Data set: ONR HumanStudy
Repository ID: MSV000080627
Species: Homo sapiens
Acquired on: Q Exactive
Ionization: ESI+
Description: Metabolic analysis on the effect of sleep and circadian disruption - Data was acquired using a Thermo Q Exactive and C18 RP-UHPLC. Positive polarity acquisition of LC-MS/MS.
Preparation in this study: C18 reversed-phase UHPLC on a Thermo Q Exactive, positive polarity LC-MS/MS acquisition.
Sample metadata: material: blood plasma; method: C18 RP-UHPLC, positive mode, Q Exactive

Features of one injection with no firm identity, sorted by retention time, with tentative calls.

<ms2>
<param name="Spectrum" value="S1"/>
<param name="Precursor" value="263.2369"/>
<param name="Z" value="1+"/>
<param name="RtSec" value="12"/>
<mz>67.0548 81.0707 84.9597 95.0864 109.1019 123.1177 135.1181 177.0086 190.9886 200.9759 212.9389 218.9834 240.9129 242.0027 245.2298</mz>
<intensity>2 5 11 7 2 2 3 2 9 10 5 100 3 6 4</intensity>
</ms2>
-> Ion formula probably C18H31O+. Some main peaks are unassigned, so the spectrum may be mixed.

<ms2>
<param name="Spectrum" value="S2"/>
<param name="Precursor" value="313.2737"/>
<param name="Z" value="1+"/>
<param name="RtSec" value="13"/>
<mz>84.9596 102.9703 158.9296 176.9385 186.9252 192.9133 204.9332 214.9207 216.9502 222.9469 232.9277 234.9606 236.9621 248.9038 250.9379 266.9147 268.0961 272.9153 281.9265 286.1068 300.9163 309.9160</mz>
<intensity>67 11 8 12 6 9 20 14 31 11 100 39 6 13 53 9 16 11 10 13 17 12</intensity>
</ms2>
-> Ion formula probably C19H37O3+. This spectrum alone may not be enough to confirm it. Some main peaks are unassigned, so the spectrum may be mixed.

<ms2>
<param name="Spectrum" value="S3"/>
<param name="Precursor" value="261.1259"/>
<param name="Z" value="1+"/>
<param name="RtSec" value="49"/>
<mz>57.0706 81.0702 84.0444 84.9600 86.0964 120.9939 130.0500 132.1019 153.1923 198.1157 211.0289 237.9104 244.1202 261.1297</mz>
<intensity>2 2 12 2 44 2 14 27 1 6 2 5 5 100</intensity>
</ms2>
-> Formula candidates: C11H21N2O3S+ (65% of fragment height). Small ions: 130.0500 C5H8NO3+, 86.0964 C5H12N+, 84.0444 C4H6NO+. Possible markers: 86.0964 (leucine or isoleucine immonium), 84.0444 (glutamate or glutamine fragment).

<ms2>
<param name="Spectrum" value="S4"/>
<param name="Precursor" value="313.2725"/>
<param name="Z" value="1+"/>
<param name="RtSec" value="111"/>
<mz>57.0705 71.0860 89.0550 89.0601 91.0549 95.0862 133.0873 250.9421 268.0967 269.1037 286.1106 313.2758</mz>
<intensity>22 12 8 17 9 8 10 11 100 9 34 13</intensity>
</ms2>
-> Ion formula probably C19H37O3+. This spectrum alone may not be enough to confirm it. Some main peaks are unassigned, so the spectrum may be mixed.

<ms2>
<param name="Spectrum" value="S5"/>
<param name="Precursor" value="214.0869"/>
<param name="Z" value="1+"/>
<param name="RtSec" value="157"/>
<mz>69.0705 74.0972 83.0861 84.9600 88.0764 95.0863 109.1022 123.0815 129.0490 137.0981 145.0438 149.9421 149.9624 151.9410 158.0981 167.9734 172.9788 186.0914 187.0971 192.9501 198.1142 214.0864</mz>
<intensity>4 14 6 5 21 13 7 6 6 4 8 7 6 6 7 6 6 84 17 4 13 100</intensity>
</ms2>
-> Ion formula probably C13H12NO2+. Another ion of the same compound would help confirm this.
Fragment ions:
214.0864 C13H12NO2+ precursor
186.0914 C12H12NO+ (CO lost)

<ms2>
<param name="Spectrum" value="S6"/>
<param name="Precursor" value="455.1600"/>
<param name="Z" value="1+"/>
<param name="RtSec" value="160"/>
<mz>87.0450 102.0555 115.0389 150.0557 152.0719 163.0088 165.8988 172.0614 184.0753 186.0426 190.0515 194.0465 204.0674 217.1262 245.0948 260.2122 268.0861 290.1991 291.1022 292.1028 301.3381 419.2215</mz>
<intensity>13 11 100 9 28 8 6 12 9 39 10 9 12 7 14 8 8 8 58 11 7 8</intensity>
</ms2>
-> Small ions: 115.0389 C5H7O3+, 102.0555 C4H8NO2+, 87.0450 C4H7O2+.

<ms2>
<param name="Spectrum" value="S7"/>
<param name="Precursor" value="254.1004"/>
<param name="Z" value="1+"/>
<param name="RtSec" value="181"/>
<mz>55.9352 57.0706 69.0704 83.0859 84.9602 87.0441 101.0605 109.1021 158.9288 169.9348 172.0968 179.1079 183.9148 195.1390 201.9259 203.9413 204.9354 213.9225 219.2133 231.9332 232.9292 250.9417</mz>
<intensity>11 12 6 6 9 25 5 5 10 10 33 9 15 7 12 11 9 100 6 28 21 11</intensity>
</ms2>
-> Small ions: 101.0605 C5H9O2+, 87.0441 C4H7O2+, 83.0859 C6H11+, 69.0704 C5H9+, 57.0706 C4H9+.

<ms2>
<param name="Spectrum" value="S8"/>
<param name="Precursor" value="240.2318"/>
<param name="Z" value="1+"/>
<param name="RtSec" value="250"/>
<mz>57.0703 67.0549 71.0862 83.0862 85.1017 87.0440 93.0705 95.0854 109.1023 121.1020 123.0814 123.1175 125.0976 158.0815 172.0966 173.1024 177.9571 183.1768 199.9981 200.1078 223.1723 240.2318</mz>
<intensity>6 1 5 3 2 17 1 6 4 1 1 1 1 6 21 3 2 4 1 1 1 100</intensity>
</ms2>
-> Ion formula probably C15H30NO+. A better scan would help confirm this.

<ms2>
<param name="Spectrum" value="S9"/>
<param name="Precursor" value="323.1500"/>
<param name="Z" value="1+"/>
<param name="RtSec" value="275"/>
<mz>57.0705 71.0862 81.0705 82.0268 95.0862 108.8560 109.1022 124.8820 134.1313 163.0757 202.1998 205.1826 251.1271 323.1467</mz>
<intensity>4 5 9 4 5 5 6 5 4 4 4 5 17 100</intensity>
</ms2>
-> Formula candidates: C17H23O6+ (59% of fragment height). Small ions: 109.1022 C8H13+, 95.0862 C7H11+, 81.0705 C6H9+, 71.0862 C5H11+, 57.0705 C4H9+.

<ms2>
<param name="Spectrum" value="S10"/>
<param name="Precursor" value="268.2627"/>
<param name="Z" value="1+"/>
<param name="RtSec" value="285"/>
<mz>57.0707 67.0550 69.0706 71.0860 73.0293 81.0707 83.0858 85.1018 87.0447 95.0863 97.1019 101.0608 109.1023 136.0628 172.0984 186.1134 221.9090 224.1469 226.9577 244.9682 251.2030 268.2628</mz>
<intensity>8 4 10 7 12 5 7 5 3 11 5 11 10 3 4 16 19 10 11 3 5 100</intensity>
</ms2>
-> Ion formula probably C17H34NO+. A better scan would help confirm this.

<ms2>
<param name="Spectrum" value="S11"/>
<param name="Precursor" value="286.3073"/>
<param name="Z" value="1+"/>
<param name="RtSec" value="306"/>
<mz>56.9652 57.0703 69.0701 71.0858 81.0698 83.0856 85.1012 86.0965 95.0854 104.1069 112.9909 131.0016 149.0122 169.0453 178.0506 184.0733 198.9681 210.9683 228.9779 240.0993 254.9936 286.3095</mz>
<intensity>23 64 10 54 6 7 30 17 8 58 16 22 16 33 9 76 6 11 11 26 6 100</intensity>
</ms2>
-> Small ions: 86.0965 C5H12N+, 85.1012 C6H13+, 83.0856 C6H11+, 81.0698 C6H9+, 71.0858 C5H11+, 69.0701 C5H9+, 57.0703 C4H9+.

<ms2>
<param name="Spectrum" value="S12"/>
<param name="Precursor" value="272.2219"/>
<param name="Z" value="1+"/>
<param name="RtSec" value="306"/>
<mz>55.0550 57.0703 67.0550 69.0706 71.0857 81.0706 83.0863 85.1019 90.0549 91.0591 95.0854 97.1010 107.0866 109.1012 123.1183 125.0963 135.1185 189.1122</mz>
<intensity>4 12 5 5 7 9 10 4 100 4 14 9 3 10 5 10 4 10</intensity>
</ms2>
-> C15H30NO3+; most likely C15H29NO3 as [M+H]+. No structure assigned.
Ranked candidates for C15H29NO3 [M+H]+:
2-(dodecanoylamino)propanoic acid, CCCCCCCCCCCC(=O)NC(C)C(=O)O (30%)
N-Dodecanoyl-N-methylglycine, CCCCCCCCCCCC(=O)N(C)CC(=O)O (13%)
other (57%)
Fragment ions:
125.0963 C8H13O+
109.1012 C8H13+
97.1010 C7H13+
95.0854 C7H11+
90.0549 C3H8NO2+
83.0863 C6H11+
81.0706 C6H9+
71.0857 C5H11+
69.0706 C5H9+
67.0550 C5H7+
57.0703 C4H9+
55.0550 C4H7+

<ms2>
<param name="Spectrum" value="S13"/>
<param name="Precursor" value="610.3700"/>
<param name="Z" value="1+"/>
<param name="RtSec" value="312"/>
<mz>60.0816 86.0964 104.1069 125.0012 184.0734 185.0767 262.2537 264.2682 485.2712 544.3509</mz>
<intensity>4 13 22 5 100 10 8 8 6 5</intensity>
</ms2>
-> Tentatively the lipid PC 21:1;O2 (C29H56NO10P, [M+H]+).
Fragment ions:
264.2682 C18H34N+
262.2537 C18H32N+
184.0734 C5H15NO4P+
104.1069 C5H14NO+
86.0964 C5H12N+

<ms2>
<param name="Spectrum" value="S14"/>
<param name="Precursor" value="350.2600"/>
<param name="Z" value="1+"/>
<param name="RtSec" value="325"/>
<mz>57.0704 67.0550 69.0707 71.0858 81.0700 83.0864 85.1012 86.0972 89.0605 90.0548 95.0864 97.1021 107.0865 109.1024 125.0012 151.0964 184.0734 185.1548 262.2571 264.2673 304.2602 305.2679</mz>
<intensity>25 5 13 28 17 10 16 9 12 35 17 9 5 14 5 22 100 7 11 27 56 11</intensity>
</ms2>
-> Small ions: 97.1021 C7H13+, 95.0864 C7H11+, 90.0548 C3H8NO2+, 89.0605 C4H9O2+, 86.0972 C5H12N+, 85.1012 C6H13+, 83.0864 C6H11+, 81.0700 C6H9+, 71.0858 C5H11+, 69.0707 C5H9+, 67.0550 C5H7+, 57.0704 C4H9+.

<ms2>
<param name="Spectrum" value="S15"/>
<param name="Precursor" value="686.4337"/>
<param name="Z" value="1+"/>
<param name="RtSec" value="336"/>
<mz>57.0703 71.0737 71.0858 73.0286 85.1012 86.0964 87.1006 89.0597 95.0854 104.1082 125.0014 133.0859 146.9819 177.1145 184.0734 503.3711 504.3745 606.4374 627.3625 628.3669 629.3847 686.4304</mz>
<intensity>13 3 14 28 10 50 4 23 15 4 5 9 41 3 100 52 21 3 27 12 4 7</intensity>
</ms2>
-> Ion formula probably C34H66NNaO9P+. A better scan would help confirm this.
Fragment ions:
686.4304 C34H66NNaO9P+ precursor
627.3625 C31H57NaO9P+ (C3H9N lost)
146.9819 C2H5NaO4P+
95.0854 C7H11+
86.0964 C5H12N+
85.1012 C6H13+
73.0286 C3H5O2+
71.0858 C5H11+
57.0703 C4H9+

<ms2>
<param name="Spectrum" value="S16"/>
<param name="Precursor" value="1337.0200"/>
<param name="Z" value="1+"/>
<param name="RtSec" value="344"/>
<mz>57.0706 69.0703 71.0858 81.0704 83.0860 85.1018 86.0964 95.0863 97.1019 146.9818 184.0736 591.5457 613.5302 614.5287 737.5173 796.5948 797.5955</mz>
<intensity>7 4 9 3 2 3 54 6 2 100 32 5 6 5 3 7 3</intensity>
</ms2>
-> Small ions: 95.0863 C7H11+, 86.0964 C5H12N+, 71.0858 C5H11+, 57.0706 C4H9+.

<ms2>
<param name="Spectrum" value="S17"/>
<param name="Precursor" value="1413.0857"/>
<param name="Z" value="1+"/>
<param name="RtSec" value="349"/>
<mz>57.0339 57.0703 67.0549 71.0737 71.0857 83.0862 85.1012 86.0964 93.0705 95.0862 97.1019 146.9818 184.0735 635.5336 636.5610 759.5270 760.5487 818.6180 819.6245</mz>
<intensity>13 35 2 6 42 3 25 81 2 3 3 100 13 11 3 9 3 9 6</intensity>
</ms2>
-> Small ions: 86.0964 C5H12N+, 85.1012 C6H13+, 71.0857 C5H11+, 57.0703 C4H9+, 57.0339 C3H5O+.

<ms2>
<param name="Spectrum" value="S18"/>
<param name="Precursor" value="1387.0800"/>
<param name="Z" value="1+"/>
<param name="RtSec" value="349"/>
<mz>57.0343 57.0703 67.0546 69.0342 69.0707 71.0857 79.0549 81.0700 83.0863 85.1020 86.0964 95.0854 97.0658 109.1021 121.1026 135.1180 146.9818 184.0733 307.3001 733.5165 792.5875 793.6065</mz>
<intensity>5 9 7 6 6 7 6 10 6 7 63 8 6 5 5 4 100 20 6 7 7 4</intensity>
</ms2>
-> Small ions: 97.0658 C6H9O+, 95.0854 C7H11+, 86.0964 C5H12N+, 85.1020 C6H13+, 83.0863 C6H11+, 81.0700 C6H9+, 79.0549 C6H7+, 71.0857 C5H11+, 69.0707 C5H9+, 69.0342 C4H5O+, 67.0546 C5H7+, 57.0703 C4H9+.

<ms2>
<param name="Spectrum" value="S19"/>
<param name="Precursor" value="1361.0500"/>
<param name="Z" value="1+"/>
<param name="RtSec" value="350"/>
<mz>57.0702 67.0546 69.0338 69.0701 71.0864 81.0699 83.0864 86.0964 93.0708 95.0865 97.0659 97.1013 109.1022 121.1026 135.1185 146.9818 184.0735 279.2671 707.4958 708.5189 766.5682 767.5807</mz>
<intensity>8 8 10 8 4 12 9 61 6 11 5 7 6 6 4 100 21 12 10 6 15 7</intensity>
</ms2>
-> Small ions: 109.1022 C8H13+, 97.1013 C7H13+, 95.0865 C7H11+, 93.0708 C7H9+, 86.0964 C5H12N+, 83.0864 C6H11+, 81.0699 C6H9+, 69.0701 C5H9+, 69.0338 C4H5O+, 67.0546 C5H7+, 57.0702 C4H9+.

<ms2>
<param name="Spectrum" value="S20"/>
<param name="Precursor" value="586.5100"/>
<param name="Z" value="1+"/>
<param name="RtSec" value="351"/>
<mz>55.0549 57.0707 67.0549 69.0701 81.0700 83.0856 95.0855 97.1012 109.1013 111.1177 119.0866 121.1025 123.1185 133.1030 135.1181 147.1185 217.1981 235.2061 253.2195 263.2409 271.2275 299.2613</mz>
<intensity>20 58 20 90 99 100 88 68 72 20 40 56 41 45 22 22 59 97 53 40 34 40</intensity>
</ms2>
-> Small ions: 119.0866 C9H11+, 111.1177 C8H15+, 109.1013 C8H13+, 97.1012 C7H13+, 95.0855 C7H11+, 83.0856 C6H11+, 81.0700 C6H9+, 69.0701 C5H9+, 67.0549 C5H7+, 57.0707 C4H9+, 55.0549 C4H7+.

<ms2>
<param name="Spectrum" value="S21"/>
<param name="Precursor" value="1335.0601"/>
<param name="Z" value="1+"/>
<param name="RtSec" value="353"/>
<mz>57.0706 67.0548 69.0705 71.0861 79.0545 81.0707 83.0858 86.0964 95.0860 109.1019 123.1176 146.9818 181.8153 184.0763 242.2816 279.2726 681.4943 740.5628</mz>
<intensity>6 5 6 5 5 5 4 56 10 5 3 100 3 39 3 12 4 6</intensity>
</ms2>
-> Small ions: 109.1019 C8H13+, 95.0860 C7H11+, 86.0964 C5H12N+, 81.0707 C6H9+, 69.0705 C5H9+, 57.0706 C4H9+.

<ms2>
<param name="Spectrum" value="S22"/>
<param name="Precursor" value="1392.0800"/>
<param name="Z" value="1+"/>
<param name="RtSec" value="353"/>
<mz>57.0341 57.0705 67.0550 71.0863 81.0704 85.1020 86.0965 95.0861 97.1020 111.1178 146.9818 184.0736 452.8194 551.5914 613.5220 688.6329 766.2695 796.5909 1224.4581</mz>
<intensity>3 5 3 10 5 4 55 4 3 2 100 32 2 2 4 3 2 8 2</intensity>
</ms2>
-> Small ions: 86.0965 C5H12N+, 71.0863 C5H11+.
